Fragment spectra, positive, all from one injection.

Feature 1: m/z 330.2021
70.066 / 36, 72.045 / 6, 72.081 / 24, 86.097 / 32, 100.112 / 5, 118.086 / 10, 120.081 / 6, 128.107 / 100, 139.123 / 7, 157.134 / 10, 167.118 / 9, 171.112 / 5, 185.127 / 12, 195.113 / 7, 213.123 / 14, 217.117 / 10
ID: C15H28N3O5+; most likely C15H27N3O5 as [M+H]+. No structure assigned. Likely class: Carboxylic acids and derivatives. Estimated probability 0.84. Retention 112 s.
Fragment ions: m/z 213.123 C10H17N2O3+; m/z 195.113 C10H15N2O2+; m/z 171.112 C8H15N2O2+; m/z 167.118 C9H15N2O+; m/z 157.134 C8H17N2O+; m/z 139.123 C8H15N2+; m/z 128.107 C7H14NO+; m/z 120.081 C8H10N+; m/z 118.086 C5H12NO2+; m/z 100.112 C6H14N+; m/z 86.097 C5H12N+; m/z 72.081 C4H10N+; m/z 72.045 C3H6NO+; m/z 70.066 C4H8N+

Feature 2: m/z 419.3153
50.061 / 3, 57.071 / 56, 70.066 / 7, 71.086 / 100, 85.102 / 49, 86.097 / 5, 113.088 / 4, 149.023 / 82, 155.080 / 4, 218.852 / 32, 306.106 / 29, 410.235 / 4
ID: C26H43O4+; most likely C26H42O4 as [M+H]+. No structure assigned. Likely class: Benzene and substituted derivatives. Estimated probability 0.95. Retention 113 s.
Fragment ions: m/z 149.023 C8H5O3+; m/z 85.102 C6H13+; m/z 71.086 C5H11+; m/z 57.071 C4H9+
Structure candidates for C26H42O4 [M+H]+, most likely first: Diisononyl phthalate, CC(C)CCCCCCOC(=O)c1ccccc1C(=O)OCCCCCCC(C)C: 0.30; Bis(3,5,5-trimethylhexyl) phthalate, CC(CCOC(=O)c1ccccc1C(=O)OCCC(C)CC(C)(C)C)CC(C)(C)C: 0.05; bis(2,4-dimethylheptyl) benzene-1,2-dicarboxylate, CCCC(C)CC(C)COC(=O)c1ccccc1C(=O)OCC(C)CC(C)CCC: 0.03; none of these: 0.62

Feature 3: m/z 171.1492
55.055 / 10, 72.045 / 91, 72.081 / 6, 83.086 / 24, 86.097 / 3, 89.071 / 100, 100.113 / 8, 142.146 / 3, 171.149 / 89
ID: C9H19N2O+; most likely C9H18N2O as [M+H]+. No structure assigned. Estimated probability 0.90. Retention 114 s.
Fragment ions: m/z 171.149 C9H19N2O+ precursor; m/z 100.113 C6H14N+ loss of C3H5NO; m/z 89.071 C3H9N2O+ loss of C6H10; m/z 83.086 C6H11+ loss of C3H8N2O; m/z 72.081 C4H10N+ loss of C5H9NO; m/z 72.045 C3H6NO+ loss of C6H13N; m/z 55.055 C4H7+
Structure candidates for C9H18N2O [M+H]+, most likely first: 3-Cyclohexyl-1,1-dimethylurea, CN(C)C(=O)NC1CCCCC1: 0.14; none of these: 0.86

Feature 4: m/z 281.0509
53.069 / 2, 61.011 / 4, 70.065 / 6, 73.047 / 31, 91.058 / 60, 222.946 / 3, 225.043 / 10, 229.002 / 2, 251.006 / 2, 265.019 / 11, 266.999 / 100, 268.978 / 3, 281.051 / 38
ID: Likely siloxane background ion. Estimated probability 0.95. Retention 118 s.

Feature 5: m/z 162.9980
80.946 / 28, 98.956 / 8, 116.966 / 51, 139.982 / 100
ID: Likely inorganic or metal-containing ion. Estimated probability 0.80. Retention 120 s.

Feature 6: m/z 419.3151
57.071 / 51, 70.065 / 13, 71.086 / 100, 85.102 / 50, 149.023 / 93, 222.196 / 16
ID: Fragments with one fitting formula: 149.023 C8H5O3+, 85.102 C6H13+, 71.086 C5H11+, 70.065 C4H8N+. Possible markers: 149.023 (phthalate). Retention 119 s.

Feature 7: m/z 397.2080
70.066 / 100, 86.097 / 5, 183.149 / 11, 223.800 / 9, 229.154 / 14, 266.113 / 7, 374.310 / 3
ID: C18H29N4O6+; most likely C18H28N4O6 as [M+H]+. No structure assigned. Likely class: Polypeptides. Estimated probability 0.89. Retention 117 s.
Fragment ions: m/z 266.113 C12H16N3O4+; m/z 183.149 C10H19N2O+; m/z 86.097 C5H12N+; m/z 70.066 C4H8N+
Structure candidates for C18H28N4O6 [M+H]+, most likely first: CCC(C)C(NC(=O)C1CCCN1C(=O)CNC(=O)C1CCC(=O)N1)C(=O)O (in silico): 0.11; CC(C)CC(NC(=O)C1CCCN1C(=O)CNC(=O)C1CCC(=O)N1)C(=O)O (in silico): 0.03; none of these: 0.86

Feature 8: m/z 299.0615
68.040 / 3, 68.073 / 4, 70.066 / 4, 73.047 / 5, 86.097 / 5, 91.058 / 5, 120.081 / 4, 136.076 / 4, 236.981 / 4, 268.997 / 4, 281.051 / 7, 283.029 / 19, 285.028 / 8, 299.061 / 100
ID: Likely metal adduct ion. Estimated probability 0.52. Retention 121 s.

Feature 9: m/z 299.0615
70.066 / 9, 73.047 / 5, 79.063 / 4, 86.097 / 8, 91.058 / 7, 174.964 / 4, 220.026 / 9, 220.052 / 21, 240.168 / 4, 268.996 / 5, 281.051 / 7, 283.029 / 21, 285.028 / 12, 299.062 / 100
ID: Neutral losses: H2O to 281.051. Fragments with one fitting formula: 86.097 C5H12N+. Possible markers: 86.097 (leucine or isoleucine immonium). Retention 116 s.

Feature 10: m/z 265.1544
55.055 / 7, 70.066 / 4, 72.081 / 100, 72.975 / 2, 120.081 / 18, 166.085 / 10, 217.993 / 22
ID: Likely Valylphenylalanine, CC(C)C(N)C(=O)NC(Cc1ccccc1)C(=O)O or a close isomer (C14H20N2O3, [M+H]+). Likely class: Carboxylic acids and derivatives. Estimated probability 0.85. Retention 118 s.
Fragment ions: m/z 166.085 C9H12NO2+ loss of C5H9NO; m/z 120.081 C8H10N+; m/z 72.081 C4H10N+; m/z 70.066 C4H8N+; m/z 55.055 C4H7+
Structure candidates for C14H20N2O3 [M+H]+, most likely first: Valylphenylalanine, CC(C)C(N)C(=O)NC(Cc1ccccc1)C(=O)O: 0.38; none of these: 0.62

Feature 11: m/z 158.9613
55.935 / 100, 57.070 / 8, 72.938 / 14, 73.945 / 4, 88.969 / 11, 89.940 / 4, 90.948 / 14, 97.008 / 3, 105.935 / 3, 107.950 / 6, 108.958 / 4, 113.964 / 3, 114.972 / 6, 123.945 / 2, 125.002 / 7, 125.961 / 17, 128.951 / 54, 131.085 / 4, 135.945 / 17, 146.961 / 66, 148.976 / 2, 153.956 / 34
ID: Likely inorganic or metal-containing ion. Estimated probability 0.80. Retention 116 s.

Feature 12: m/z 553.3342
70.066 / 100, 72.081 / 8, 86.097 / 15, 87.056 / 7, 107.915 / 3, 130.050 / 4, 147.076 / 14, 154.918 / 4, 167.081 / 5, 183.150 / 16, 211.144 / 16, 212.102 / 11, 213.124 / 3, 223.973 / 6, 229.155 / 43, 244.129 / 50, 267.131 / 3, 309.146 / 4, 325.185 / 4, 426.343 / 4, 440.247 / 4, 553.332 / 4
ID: C26H45N6O7+; most likely C26H44N6O7 as [M+H]+. No structure assigned. Estimated probability 0.81. Retention 119 s.
Fragment ions: m/z 553.332 C26H45N6O7+ precursor; m/z 244.129 C10H18N3O4+; m/z 229.155 C11H21N2O3+; m/z 212.102 C9H14N3O3+; m/z 211.144 C11H19N2O2+; m/z 183.150 C10H19N2O+; m/z 167.081 C8H11N2O2+; m/z 147.076 C5H11N2O3+; m/z 130.050 C5H8NO3+; m/z 87.056 C3H7N2O+; m/z 86.097 C5H12N+; m/z 72.081 C4H10N+; m/z 70.066 C4H8N+
Structure candidates for C26H44N6O7 [M+H]+, most likely first: CC(C)CC(N)C(=O)N1CCCC1C(=O)NC(C(=O)N1CCCC1C(=O)NC(CCC(N)=O)C(=O)O)C(C)C: 0.20; none of these: 0.80

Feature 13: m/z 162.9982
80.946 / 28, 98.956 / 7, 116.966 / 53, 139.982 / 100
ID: Likely inorganic or metal-containing ion. Estimated probability 0.80. Retention 112 s.

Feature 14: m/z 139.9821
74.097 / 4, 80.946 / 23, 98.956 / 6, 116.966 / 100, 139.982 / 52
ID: Likely inorganic or metal-containing ion. Estimated probability 0.80. Retention 116 s.

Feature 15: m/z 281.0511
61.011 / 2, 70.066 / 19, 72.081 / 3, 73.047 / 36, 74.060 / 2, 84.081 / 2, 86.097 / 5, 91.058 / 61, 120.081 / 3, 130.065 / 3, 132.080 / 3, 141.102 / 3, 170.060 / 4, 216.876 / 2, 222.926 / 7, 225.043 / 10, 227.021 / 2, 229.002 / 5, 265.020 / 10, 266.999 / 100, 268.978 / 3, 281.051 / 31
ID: Likely siloxane background ion. Estimated probability 0.95. Retention 113 s.

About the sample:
Listed for the study as a whole: Botrytis cinerea, Bacillus subtilis
Mass spectrometer: Q Exactive HF
Study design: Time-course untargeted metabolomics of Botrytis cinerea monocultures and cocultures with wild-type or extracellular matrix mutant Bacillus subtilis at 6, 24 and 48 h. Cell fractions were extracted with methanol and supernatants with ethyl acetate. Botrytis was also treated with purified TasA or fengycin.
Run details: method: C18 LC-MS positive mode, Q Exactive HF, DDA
Dataset: Botrytis-Bacillus - Interaction
